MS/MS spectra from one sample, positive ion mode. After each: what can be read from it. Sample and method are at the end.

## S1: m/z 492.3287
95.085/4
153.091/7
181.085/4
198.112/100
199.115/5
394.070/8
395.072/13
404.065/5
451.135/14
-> Tentative composition C28H46NO6+. Confidence 0.63. RT = 342 s.
Peak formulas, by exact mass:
- 198.112 = C10H16NO3+
- 181.085 = C10H13O3+
- 153.091 = C9H13O2+
- 95.085 = C7H11+

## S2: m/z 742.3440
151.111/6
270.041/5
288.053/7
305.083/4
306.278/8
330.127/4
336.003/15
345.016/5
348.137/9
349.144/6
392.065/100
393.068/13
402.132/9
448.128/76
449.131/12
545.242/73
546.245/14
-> Candidate ion formulas, none certain: C43H49N3NaO7+ 0.08. Small ions: 151.111 C10H15O+. RT = 404 s

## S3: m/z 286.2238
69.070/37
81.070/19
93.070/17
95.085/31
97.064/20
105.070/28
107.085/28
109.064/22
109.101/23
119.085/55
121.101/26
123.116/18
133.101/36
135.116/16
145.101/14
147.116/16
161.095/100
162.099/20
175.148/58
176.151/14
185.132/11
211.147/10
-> Small ions: 147.116 C11H15+, 135.116 C10H15+, 133.101 C10H13+, 123.116 C9H15+, 121.101 C9H13+, 119.085 C9H11+, 109.101 C8H13+, 107.085 C8H11+, 105.070 C8H9+, 95.085 C7H11+, 93.070 C7H9+, 81.070 C6H9+, 69.070 C5H9+. RT = 497 s

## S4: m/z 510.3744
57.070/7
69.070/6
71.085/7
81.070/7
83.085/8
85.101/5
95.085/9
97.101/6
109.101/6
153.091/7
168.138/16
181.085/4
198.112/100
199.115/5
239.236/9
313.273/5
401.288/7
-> Small ions: 168.138 C10H18NO+, 109.101 C8H13+, 97.101 C7H13+, 95.085 C7H11+, 83.085 C6H11+, 81.070 C6H9+, 71.085 C5H11+, 69.070 C5H9+, 57.070 C4H9+. RT = 415 s

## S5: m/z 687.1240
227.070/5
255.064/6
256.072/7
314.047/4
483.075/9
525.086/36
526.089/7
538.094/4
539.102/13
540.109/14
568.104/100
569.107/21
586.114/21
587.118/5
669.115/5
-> Candidate ion formulas, none certain: C25H27N4O19+ 0.28. RT = 311 s

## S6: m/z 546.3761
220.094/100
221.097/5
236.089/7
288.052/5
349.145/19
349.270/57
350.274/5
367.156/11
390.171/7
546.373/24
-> Tentative composition C30H53NNaO6+. Another ion of the same compound would help confirm this. Confidence 0.75. RT = 407 s.
Peak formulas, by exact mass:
- 546.373 = C30H53NNaO6+ precursor
- 349.270 = C20H38NaO3+
- 236.089 = C10H15NNaO4+
- 220.094 = C10H15NNaO3+

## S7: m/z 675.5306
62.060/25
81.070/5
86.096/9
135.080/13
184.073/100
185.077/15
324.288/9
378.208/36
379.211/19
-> Small ions: 135.080 C9H11O+, 86.096 C5H12N+, 62.060 C2H8NO+. RT = 432 s

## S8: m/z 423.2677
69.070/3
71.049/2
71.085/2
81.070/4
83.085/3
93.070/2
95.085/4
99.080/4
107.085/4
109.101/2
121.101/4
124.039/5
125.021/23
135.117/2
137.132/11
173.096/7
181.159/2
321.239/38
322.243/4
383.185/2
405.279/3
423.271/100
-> Small ions: 137.132 C10H17+, 135.117 C10H15+, 124.039 C6H6NO2+, 121.101 C9H13+, 109.101 C8H13+, 107.085 C8H11+, 99.080 C6H11O+, 95.085 C7H11+, 93.070 C7H9+, 83.085 C6H11+, 81.070 C6H9+, 71.085 C5H11+, 71.049 C4H7O+, 69.070 C5H9+. RT = 398 s

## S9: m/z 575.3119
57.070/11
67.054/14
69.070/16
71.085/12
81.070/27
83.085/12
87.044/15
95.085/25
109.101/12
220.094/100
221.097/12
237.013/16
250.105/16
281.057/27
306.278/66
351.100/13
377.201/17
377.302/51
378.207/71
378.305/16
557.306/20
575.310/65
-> Small ions: 109.101 C8H13+, 95.085 C7H11+, 87.044 C4H7O2+, 83.085 C6H11+, 81.070 C6H9+, 71.085 C5H11+, 69.070 C5H9+, 67.054 C5H7+, 57.070 C4H9+. RT = 437 s

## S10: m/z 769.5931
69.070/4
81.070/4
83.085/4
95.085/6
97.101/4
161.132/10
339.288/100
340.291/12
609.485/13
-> Small ions: 161.132 C12H17+, 95.085 C7H11+. RT = 492 s

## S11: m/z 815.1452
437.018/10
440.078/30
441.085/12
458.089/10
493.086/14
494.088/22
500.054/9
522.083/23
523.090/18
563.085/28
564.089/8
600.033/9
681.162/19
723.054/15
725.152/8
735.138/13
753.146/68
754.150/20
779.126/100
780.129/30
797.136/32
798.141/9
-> Mass differences fit H2O to 797.136, 2 H2O to 779.126. RT = 306 s

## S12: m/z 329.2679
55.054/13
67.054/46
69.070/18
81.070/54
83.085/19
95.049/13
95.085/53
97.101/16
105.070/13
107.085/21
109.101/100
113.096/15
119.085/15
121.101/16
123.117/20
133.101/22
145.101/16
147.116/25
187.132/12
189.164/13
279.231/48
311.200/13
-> A weak lead: FA 19:1;O2, C19H36O4, [M+H]+. Confidence 0.52. RT = 575 s.
Peak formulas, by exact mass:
- 279.231 = C18H31O2+ (CH6O2 lost)
- 187.132 = C10H19O3+
- 147.116 = C11H15+
- 145.101 = C11H13+
- 133.101 = C10H13+
- 123.117 = C9H15+
- 121.101 = C9H13+
- 119.085 = C9H11+
- 113.096 = C7H13O+
- 109.101 = C8H13+
- 107.085 = C8H11+
- 105.070 = C8H9+
- 97.101 = C7H13+
- 95.085 = C7H11+
- 95.049 = C6H7O+
- 83.085 = C6H11+
- 81.070 = C6H9+
- 69.070 = C5H9+
- 67.054 = C5H7+
- 55.054 = C4H7+

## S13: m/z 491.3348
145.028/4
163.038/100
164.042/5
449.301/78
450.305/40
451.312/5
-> Composition C29H47O6+; not identified further. Some main peaks are unassigned, so the spectrum may be mixed. RT = 498 s

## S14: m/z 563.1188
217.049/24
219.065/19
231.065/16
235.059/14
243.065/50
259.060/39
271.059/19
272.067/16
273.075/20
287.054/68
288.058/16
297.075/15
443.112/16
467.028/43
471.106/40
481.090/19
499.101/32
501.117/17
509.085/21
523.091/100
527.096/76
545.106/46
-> C29H23O12+; most likely C29H22O12 as [M+H]+. No structure assigned. Confidence 0.96. RT = 332 s.
Peak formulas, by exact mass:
- 545.106 = C29H21O11+ (H2O lost)
- 527.096 = C29H19O10+ (2 H2O lost)
- 509.085 = C29H17O9+ (3 H2O lost)
- 501.117 = C28H21O9+ (CH2O3 lost)
- 499.101 = C28H19O9+ (CH2O2 + H2O lost)
- 481.090 = C28H17O8+ (CH6O4 lost)
- 471.106 = C27H19O8+ (C2H4O4 lost)
- 443.112 = C26H19O7+
- 297.075 = C17H13O5+
- 287.054 = C15H11O6+
- 273.075 = C15H13O5+
- 272.067 = C15H12O5+•
- 271.059 = C15H11O5+
- 259.060 = C14H11O5+
- 243.065 = C14H11O4+
- 235.059 = C12H11O5+
- 231.065 = C13H11O4+
- 219.065 = C12H11O4+
- 217.049 = C12H9O4+

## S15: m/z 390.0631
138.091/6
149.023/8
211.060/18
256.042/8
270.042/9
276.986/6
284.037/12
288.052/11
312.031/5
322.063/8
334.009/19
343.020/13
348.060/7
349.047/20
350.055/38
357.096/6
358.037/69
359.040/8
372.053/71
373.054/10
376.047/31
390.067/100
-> Mass differences fit H2O to 372.053, CH4O to 358.037. Small ions: 138.091 C8H12NO+. RT = 315 s

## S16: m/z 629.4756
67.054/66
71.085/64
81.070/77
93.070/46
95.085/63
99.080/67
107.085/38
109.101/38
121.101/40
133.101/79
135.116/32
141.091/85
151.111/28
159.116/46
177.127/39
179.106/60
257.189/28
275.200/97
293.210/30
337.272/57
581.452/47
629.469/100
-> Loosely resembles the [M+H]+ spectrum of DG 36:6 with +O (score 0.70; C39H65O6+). Candidate ion formulas, none certain: C39H65O6+ 0.87. If right, neutral C39H64O6, [M+H]+. Assuming C39H65O6+: fragment formulas: 337.272 C21H37O3+, 293.210 C18H29O3+, 275.200 C18H27O2+, 257.189 C18H25O+, 179.106 C11H15O2+, 177.127 C12H17O+, 159.116 C12H15+, 151.111 C10H15O+, 141.091 C8H13O2+, 135.116 C10H15+, 133.101 C10H13+, 121.101 C9H13+, 109.101 C8H13+, 107.085 C8H11+, 99.080 C6H11O+, 95.085 C7H11+, 93.070 C7H9+, 81.070 C6H9+, 71.085 C5H11+, 67.054 C5H7+. RT = 544 s

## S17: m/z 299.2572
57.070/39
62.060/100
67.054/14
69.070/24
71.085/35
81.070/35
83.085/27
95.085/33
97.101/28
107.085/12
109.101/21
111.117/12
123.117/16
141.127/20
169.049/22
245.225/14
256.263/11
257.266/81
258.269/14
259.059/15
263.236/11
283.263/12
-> Composition C18H35O3+; not identified further. Confidence 1.00. RT = 466 s.
Structure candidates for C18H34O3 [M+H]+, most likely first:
- 10-Oxooctadecanoic acid, CCCCCCCCC(=O)CCCCCCCCC(=O)O 0.12
- FA 18:1+1O, CCCCCCCCC1OC1CCCCCCCC(=O)O 0.07
- something else 0.81
Peak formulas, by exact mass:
- 263.236 = C18H31O+ (2 H2O lost)
- 245.225 = C18H29+ (3 H2O lost)
- 141.127 = C9H17O+
- 123.117 = C9H15+
- 111.117 = C8H15+
- 109.101 = C8H13+
- 107.085 = C8H11+
- 97.101 = C7H13+
- 95.085 = C7H11+
- 83.085 = C6H11+
- 81.070 = C6H9+
- 71.085 = C5H11+
- 69.070 = C5H9+
- 67.054 = C5H7+
- 57.070 = C4H9+

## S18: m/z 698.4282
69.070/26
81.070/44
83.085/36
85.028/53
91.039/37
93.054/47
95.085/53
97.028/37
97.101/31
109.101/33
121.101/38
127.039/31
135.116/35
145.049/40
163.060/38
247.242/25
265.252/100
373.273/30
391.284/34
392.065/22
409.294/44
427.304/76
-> C33H64NO14+; most likely C33H60O14 as [M+NH4]+. No structure assigned. Confidence 0.86. RT = 380 s.
Peak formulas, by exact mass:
- 427.304 = C24H43O6+
- 373.273 = C24H37O3+
- 265.252 = C18H33O+
- 247.242 = C18H31+
- 163.060 = C6H11O5+
- 145.049 = C6H9O4+
- 135.116 = C10H15+
- 127.039 = C6H7O3+
- 121.101 = C9H13+
- 109.101 = C8H13+
- 97.101 = C7H13+
- 97.028 = C5H5O2+
- 95.085 = C7H11+
- 93.054 = C3H9O3+
- 91.039 = C3H7O3+
- 85.028 = C4H5O2+
- 83.085 = C6H11+
- 81.070 = C6H9+
- 69.070 = C5H9+

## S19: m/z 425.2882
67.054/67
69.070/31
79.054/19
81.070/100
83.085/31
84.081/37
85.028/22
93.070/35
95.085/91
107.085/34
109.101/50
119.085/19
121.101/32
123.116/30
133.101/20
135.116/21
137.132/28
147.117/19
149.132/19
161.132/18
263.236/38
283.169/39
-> Mass differences fit C6H10O5 to 263.236. Small ions: 161.132 C12H17+, 149.132 C11H17+, 147.117 C11H15+, 137.132 C10H17+, 135.116 C10H15+, 133.101 C10H13+, 123.116 C9H15+, 121.101 C9H13+, 119.085 C9H11+, 109.101 C8H13+, 107.085 C8H11+, 95.085 C7H11+, 93.070 C7H9+, 85.028 C4H5O2+, 84.081 C5H10N+, 83.085 C6H11+, 81.070 C6H9+, 79.054 C6H7+, 69.070 C5H9+, 67.054 C5H7+. RT = 359 s

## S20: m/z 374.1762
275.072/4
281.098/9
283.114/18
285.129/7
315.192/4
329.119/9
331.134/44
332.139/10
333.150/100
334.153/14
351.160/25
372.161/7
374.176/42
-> Likely iron adduct ion: FeC17H35N2OCl+. Confidence 0.57. RT = 393 s

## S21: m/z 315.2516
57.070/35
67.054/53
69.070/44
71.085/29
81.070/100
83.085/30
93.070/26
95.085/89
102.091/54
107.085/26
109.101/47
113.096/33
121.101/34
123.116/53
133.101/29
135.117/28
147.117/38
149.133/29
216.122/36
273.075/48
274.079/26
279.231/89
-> C18H35O4+; most likely C18H34O4 as [M+H]+. No structure assigned. Confidence 0.84. RT = 536 s.
Peak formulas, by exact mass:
- 279.231 = C18H31O2+ (2 H2O lost)
- 149.133 = C11H17+
- 147.117 = C11H15+
- 135.117 = C10H15+
- 133.101 = C10H13+
- 123.116 = C9H15+
- 121.101 = C9H13+
- 113.096 = C7H13O+
- 109.101 = C8H13+
- 107.085 = C8H11+
- 95.085 = C7H11+
- 93.070 = C7H9+
- 83.085 = C6H11+
- 81.070 = C6H9+
- 71.085 = C5H11+
- 69.070 = C5H9+
- 67.054 = C5H7+
- 57.070 = C4H9+

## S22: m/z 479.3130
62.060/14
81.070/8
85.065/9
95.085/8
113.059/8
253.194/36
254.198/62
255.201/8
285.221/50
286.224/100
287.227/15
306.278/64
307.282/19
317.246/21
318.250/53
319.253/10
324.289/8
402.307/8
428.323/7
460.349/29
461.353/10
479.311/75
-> Small ions: 113.059 C6H9O2+, 95.085 C7H11+, 85.065 C5H9O+, 81.070 C6H9+, 62.060 C2H8NO+. RT = 509 s

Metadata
Species: Alternaria
Acquired on: Q Exactive
Material: fungal culture extract
Time: 3 weeks
Extract: ethyl acetate
Method: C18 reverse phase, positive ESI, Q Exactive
Data set: Chemical and Genetic Fungal Diversity
